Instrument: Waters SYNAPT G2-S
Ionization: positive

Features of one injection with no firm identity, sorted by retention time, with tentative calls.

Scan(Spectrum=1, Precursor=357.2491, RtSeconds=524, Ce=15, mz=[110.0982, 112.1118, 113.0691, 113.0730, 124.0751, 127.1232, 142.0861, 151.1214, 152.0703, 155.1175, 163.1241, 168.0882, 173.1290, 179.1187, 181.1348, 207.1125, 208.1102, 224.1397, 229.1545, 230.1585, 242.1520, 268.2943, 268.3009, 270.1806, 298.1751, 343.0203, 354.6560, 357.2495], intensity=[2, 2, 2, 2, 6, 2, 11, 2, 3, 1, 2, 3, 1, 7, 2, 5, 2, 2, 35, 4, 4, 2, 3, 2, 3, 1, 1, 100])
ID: Ion formula probably C17H33N4O4+. (p = 0.51).
Peaks: 357.2495 C17H33N4O4+ precursor; 298.1751 C14H24N3O4+ loss of C3H9N; 270.1806 C13H24N3O3+ loss of C4H9NO; 229.1545 C11H21N2O3+ loss of C6H12N2O; 224.1397 C11H18N3O2+ loss of C6H15NO2; 181.1348 C10H17N2O+ loss of C7H16N2O3; 179.1187 C10H15N2O+ loss of C7H18N2O3; 173.1290 C8H17N2O2+ loss of C9H16N2O2; 163.1241 C10H15N2+ loss of C7H18N2O4; 155.1175 C8H15N2O+; 152.0703 C8H10NO2+; 142.0861 C7H12NO2+; 127.1232 C7H15N2+; 124.0751 C7H10NO+; 112.1118 C7H14N+

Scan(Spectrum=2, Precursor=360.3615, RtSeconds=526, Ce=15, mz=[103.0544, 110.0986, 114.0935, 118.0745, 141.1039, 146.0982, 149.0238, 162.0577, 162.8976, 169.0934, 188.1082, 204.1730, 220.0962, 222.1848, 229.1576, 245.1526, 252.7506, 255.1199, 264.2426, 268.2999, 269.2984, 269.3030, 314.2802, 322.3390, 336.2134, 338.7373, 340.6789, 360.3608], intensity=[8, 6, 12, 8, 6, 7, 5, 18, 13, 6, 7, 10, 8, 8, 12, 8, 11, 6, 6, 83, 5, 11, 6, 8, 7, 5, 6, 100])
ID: Tentatively Cetalkonium, CCCCCCCCCCCCCCCC[N+](C)(C)Cc1ccccc1 or a related isomer (C25H46N, [M]+).

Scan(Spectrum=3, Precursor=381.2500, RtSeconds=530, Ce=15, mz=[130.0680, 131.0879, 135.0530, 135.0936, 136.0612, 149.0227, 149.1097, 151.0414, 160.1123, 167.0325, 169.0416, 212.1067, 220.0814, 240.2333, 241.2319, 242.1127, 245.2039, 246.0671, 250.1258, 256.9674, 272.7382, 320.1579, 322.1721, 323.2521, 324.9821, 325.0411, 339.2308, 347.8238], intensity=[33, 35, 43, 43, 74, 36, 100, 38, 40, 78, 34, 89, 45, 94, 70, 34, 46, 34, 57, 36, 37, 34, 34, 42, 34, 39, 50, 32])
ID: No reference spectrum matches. No confident formula. Mass differences fit C2H8NO4P to 240.2333. Low-mass fragments fit 160.1123 C11H14N+. The spectrum may be mixed.

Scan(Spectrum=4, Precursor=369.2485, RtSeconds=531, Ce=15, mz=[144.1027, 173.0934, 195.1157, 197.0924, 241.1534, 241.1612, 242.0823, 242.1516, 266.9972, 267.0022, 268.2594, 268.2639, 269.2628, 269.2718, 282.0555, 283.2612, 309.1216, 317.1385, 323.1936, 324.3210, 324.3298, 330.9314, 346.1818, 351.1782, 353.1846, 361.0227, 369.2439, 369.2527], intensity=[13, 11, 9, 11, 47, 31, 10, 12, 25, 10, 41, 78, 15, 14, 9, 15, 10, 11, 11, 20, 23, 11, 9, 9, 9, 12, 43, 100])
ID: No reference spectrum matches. No confident formula. Low-mass fragments fit 144.1027 C7H14NO2+.

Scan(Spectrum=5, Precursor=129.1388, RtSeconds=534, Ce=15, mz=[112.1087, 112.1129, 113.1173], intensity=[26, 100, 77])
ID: Ion C7H17N2+, likely [M+H]+ of C7H16N2; structure open.

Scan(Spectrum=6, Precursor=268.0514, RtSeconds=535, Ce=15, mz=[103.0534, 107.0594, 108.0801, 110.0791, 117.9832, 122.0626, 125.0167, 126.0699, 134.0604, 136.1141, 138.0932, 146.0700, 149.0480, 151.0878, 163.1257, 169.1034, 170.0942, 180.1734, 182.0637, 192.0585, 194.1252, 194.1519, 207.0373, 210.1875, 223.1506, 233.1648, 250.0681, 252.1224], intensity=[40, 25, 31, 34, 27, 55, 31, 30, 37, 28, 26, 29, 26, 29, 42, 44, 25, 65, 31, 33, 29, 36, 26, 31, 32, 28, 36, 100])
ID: Ion formula probably C9H15KN3O2S+. Another ion of the same compound would help confirm this. Much of the strong signal is not assigned to this ion. The spectrum may be mixed.

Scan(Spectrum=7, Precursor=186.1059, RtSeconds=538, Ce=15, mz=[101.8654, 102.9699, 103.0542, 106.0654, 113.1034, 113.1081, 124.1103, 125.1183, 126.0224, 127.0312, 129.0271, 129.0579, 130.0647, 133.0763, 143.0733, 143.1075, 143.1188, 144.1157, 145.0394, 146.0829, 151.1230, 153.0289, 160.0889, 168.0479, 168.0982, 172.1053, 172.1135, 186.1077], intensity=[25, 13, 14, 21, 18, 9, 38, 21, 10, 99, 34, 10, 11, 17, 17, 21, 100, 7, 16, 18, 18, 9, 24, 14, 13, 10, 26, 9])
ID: Ion formula probably C8H16N3S+. This scan alone may not settle the call. Much of the strong signal is not assigned to this ion.

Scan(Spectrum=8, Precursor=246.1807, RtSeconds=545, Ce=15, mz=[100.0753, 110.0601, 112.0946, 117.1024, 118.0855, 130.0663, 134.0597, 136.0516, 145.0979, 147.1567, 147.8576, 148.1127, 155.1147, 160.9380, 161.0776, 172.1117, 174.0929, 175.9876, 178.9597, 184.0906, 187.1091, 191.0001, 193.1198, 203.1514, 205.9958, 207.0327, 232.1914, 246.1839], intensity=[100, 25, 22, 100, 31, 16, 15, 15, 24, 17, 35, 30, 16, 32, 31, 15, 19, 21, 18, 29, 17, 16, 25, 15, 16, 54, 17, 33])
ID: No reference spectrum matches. No confident formula. Mass differences fit C3H9N to 187.1091. Low-mass fragments fit 118.0855 C5H12NO2+, 117.1024 C5H13N2O+.

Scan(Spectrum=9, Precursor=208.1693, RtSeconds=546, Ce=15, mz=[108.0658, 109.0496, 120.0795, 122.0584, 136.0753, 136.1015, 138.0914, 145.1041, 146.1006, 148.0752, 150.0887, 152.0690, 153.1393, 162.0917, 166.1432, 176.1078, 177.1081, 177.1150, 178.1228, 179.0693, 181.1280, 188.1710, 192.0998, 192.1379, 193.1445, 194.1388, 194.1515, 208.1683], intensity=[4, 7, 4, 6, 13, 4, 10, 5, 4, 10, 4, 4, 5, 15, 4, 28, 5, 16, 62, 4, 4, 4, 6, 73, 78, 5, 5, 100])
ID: Ion formula probably C13H22NO+. This scan alone may not settle the call. (p = 0.86).
Peaks: 208.1683 C13H22NO+ precursor; 192.1379 C12H18NO+ loss of CH4; 178.1228 C11H16NO+ loss of C2H6; 138.0914 C8H12NO+ loss of C5H10; 136.0753 C8H10NO+ loss of C5H12

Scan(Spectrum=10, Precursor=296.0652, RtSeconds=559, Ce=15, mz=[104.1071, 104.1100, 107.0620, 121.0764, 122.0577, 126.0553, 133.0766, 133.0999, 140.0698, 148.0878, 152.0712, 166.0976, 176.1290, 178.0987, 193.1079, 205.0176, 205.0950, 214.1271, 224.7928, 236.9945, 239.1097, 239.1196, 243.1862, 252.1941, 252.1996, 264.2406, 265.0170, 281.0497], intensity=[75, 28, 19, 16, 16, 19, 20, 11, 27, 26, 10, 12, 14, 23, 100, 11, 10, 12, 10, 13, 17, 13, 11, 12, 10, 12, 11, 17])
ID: Composition C8H20KNO6P+; not identified further. Another ion of the same compound would help confirm this.

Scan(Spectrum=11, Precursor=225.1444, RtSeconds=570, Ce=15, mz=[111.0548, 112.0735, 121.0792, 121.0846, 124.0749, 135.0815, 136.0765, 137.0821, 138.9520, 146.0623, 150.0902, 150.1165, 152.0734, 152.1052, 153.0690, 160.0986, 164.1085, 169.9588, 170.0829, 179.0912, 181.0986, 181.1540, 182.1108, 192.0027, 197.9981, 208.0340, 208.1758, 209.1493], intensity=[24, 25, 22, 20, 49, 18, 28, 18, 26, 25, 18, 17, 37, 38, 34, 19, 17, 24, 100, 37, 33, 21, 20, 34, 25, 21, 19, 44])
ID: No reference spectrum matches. No confident formula.

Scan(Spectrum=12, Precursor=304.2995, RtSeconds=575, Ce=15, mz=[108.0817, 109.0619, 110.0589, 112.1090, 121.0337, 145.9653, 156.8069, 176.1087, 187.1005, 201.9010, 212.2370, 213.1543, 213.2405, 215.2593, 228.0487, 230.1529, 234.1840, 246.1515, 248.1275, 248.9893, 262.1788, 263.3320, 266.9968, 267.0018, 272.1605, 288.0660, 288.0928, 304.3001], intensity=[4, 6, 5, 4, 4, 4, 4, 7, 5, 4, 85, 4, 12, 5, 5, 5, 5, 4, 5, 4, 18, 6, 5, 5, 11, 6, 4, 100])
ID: Tentatively Benzododecinium, CCCCCCCCCCCC[N+](C)(C)Cc1ccccc1 or a related isomer (C21H38N, [M]+). (p = 0.56).
Candidates for C21H38N [M]+, with the chance of each: Benzododecinium, CCCCCCCCCCCC[N+](C)(C)Cc1ccccc1 56%; other 44%
Peaks: 304.3001 C21H38N+ precursor; 212.2370 C14H30N+ loss of C7H8; 108.0817 C7H10N+ loss of C14H28

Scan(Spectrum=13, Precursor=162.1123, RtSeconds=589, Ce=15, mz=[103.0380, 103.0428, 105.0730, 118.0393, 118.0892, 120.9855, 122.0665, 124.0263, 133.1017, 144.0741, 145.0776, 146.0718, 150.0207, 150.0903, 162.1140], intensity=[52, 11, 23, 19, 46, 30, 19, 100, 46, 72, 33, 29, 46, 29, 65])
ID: Ion formula probably C7H16NO3+. Much of the strong signal is not assigned to this ion.

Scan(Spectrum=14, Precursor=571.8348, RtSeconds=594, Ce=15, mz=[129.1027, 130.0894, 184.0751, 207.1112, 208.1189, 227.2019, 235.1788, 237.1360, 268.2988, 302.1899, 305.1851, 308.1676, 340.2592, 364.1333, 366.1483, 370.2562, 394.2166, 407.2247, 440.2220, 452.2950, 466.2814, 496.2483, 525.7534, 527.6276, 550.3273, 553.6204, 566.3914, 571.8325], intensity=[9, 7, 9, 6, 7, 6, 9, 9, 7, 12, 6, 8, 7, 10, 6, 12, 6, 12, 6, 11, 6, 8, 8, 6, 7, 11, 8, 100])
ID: Likely multiply charged ion. Another ion of the same compound would help confirm this. (p = 0.90) The spectrum may be mixed.

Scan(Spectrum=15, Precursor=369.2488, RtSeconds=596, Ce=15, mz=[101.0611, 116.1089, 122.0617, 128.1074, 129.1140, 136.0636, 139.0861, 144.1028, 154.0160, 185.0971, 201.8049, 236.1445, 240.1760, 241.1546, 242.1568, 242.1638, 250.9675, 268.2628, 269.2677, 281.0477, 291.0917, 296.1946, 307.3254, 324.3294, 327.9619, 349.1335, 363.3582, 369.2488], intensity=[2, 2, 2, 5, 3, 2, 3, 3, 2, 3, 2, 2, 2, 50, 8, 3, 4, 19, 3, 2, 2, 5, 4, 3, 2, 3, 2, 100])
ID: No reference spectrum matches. Formula candidates: C18H33N4O4+ 0.24. Low-mass fragments fit 144.1028 C7H14NO2+.

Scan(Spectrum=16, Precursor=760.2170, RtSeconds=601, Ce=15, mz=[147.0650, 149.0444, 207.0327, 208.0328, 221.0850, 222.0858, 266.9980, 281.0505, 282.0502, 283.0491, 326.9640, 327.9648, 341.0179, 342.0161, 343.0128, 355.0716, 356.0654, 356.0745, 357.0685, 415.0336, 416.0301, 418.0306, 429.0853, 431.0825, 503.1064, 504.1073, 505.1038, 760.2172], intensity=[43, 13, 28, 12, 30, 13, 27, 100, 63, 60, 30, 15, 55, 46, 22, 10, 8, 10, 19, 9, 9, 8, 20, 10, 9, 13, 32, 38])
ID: Likely siloxane background ion. (p = 0.95)

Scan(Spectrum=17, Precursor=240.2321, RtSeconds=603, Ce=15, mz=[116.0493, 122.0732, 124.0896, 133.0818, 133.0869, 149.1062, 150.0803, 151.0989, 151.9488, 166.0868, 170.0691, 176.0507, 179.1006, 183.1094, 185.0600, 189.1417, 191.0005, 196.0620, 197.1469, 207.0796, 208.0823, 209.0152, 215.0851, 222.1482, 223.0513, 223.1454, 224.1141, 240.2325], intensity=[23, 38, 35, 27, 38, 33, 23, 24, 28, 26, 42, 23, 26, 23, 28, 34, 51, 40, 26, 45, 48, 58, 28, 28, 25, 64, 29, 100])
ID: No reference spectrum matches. No confident formula.

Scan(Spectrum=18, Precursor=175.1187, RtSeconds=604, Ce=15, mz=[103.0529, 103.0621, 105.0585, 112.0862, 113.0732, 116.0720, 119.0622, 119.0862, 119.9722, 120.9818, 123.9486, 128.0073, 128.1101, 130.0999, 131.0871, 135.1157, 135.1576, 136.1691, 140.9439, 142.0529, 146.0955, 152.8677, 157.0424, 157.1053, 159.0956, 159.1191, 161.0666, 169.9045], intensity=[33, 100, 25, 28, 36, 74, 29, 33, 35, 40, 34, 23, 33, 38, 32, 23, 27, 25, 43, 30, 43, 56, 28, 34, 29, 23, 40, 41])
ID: Ion formula probably C6H15N4O2+. Much of the strong signal is not assigned to this ion.

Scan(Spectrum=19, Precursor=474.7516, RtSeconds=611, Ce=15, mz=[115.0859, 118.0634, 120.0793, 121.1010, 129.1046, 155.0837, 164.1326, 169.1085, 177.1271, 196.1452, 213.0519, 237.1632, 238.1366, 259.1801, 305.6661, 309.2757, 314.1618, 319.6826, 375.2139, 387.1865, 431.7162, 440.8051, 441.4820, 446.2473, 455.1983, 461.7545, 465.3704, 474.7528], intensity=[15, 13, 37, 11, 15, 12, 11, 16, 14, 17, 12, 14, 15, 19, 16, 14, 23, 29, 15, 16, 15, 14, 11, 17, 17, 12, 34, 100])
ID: Likely multiply charged ion. Another ion of the same compound would help confirm this. (p = 0.90) The spectrum may be mixed.
